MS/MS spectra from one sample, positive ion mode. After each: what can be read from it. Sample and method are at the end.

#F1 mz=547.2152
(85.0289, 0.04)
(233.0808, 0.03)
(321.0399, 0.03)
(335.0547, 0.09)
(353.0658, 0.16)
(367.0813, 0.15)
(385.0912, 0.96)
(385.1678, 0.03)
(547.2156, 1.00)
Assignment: Best ion formula, uncertain: C26H36NaO11+. This scan alone may not settle the call. Confidence 0.79. tR 4.2 min.

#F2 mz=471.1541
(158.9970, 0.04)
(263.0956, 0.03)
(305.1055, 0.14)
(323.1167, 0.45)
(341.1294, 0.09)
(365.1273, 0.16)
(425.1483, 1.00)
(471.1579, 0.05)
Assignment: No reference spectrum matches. Ranked ion formulas (unconfirmed): C19H27N4O8S+ (87% of fragment height). Losses from the precursor: CH2O2 to 425.1483. tR 3.9 min.

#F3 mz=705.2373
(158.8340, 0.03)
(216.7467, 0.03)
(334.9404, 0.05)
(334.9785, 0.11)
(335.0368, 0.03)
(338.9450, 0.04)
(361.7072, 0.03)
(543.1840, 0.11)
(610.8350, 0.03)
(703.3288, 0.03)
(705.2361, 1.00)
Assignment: Best ion formula, uncertain: C32H42NaO16+. Confidence 0.83. tR 3.8 min.
Possible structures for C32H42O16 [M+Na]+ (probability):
  17% COc1cc(CC2COC(=O)C2Cc2ccc(OC3OC(CO)C(O)C(O)C3O)c(OC)c2)ccc1OC1OC(CO)C(O)C(O)C1O
  83% none of these

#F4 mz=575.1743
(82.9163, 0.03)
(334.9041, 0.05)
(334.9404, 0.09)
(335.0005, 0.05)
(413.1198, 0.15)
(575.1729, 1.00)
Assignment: Best ion formula, uncertain: C26H32NaO13+. Confidence 0.89. tR 4.1 min.

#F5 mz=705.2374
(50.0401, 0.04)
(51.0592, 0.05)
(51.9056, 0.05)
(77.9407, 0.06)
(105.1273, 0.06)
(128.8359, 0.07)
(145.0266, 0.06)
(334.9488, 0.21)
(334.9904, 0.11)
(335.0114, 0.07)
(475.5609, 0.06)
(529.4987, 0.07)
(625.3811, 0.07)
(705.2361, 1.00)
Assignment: Best ion formula, uncertain: C32H42NaO16+. tR 3.9 min.

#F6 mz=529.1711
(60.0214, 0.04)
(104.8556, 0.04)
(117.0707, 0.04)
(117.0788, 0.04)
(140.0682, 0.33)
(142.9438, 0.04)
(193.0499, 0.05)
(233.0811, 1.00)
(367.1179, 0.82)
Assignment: Best ion formula, uncertain: C27H29O11+. Confidence 0.52. tR 4.2 min.

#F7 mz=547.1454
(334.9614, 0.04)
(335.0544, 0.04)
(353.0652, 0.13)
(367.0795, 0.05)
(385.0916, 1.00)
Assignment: Ion C26H27O13+, likely [M+H]+ of C26H26O13; structure open. Confidence 0.73. tR 4.0 min.

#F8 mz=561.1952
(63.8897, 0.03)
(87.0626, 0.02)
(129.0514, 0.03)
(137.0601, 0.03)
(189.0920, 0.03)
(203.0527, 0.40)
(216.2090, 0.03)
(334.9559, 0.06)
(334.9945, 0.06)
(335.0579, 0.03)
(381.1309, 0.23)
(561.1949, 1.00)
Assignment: Likely Tanegoside (Not validated), COc1cc(C2OCC(C(OC3OC(CO)C(O)C(O)C3O)c3ccc(O)c(OC)c3)C2CO)ccc1O or a close isomer (C26H34O12, [M+Na]+). Confidence 0.82. tR 3.7 min.
Possible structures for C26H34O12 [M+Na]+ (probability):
  17% Tanegoside (Not validated), COc1cc(C2OCC(C(OC3OC(CO)C(O)C(O)C3O)c3ccc(O)c(OC)c3)C2CO)ccc1O
  83% none of these

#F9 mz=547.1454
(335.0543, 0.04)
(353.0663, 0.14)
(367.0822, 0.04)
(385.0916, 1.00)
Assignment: Ion C26H27O13+, likely [M+H]+ of C26H26O13; structure open. Confidence 0.73. tR 4.0 min.

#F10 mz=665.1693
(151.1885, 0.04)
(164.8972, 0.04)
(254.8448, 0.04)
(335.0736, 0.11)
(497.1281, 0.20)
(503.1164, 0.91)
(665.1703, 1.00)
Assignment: Ion C28H34NaO17+, likely [M+Na]+ of C28H34O17; structure open. Confidence 0.71. tR 3.8 min.

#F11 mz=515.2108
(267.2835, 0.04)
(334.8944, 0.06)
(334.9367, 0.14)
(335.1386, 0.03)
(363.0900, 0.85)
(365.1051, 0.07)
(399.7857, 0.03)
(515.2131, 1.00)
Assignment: Best ion formula, uncertain: C22H36NaO12+. Confidence 0.84. tR 4.2 min.

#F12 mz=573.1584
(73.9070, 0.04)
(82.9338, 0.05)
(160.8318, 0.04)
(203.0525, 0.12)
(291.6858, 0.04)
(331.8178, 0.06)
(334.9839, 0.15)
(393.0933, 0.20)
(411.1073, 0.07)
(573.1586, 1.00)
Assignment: Best ion formula, uncertain: C26H30NaO13+. This scan alone may not settle the call. Confidence 0.79. tR 3.7 min.

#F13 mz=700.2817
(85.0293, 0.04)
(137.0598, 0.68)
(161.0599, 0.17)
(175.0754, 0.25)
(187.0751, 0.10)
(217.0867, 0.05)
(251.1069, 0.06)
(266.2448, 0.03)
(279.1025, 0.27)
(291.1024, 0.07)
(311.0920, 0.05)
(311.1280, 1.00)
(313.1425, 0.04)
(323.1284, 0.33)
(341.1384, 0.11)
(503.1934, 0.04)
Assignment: [M+NH4]+ of C32H42O16; a weak lead is COc1cc(C2Oc3c(OC)cc(C=CCOC4OC(CO)C(O)C(O)C4O)cc3C2CO)ccc1OC1OC(CO)C(O)C(O)C1O or something close to it. Confidence 0.53. tR 3.9 min.

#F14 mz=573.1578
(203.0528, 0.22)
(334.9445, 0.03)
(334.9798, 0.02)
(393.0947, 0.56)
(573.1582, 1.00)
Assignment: Best ion formula, uncertain: C26H30NaO13+. Confidence 0.90. tR 4.0 min.

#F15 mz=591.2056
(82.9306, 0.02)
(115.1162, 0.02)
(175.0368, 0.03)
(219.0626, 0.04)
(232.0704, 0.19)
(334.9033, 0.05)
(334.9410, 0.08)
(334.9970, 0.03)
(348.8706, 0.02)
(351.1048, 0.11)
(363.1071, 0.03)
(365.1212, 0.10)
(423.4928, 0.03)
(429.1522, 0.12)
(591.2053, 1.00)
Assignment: [M+Na]+ of C27H36O13; a weak lead is Citrusin B, COc1cc(C(O)C(CO)Oc2c(OC)cc(C=CCO)cc2OC)ccc1OC1OC(CO)C(O)C(O)C1O or something close to it. Confidence 0.57. tR 4.1 min.
Possible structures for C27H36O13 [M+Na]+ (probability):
  57% Citrusin B, COc1cc(C(O)C(CO)Oc2c(OC)cc(C=CCO)cc2OC)ccc1OC1OC(CO)C(O)C(O)C1O
  43% none of these

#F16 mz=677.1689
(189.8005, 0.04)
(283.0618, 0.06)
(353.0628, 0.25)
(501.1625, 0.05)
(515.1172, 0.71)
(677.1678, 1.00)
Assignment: Ion C29H34NaO17+, likely [M+Na]+ of C29H34O17; structure open. Confidence 0.79. tR 3.9 min.
Possible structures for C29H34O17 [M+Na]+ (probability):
  28% COc1cc(O)c2c(=O)c(OC3OC(CO)C(O)C(O)C3O)c(-c3ccc(OC4OC(CO)C(O)C(O)C4O)c(OC)c3)oc2c1
  72% none of these

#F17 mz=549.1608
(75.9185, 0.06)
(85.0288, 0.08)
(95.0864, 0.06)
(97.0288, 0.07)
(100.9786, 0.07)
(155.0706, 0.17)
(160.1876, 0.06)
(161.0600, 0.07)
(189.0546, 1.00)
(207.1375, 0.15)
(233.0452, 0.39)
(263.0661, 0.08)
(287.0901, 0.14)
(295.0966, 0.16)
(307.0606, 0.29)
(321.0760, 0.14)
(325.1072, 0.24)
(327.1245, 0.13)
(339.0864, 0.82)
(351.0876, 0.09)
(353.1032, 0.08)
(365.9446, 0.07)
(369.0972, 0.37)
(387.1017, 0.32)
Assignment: Ion C26H29O13+, likely [M+H]+ of C26H28O13; structure open. Confidence 0.74. tR 3.9 min.

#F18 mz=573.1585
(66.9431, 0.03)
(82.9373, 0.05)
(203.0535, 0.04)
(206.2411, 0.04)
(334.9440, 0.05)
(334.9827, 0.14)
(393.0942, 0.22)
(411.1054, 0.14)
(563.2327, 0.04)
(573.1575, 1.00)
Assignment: Best ion formula, uncertain: C26H30NaO13+. This scan alone may not settle the call. Confidence 0.79. tR 3.7 min.

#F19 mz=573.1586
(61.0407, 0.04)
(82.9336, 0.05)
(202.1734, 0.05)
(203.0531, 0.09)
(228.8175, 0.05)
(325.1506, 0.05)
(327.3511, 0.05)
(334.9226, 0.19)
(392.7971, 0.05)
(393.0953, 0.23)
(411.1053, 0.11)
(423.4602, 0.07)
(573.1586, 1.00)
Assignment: Best ion formula, uncertain: C26H30NaO13+. tR 3.7 min.

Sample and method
Organism or sample type: Podophyllum peltatum
MS platform: Orbitrap Fusion
Setting: botanical garden, adult live plants
Material: stem
Data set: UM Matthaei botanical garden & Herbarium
Keywords: Plant peptides
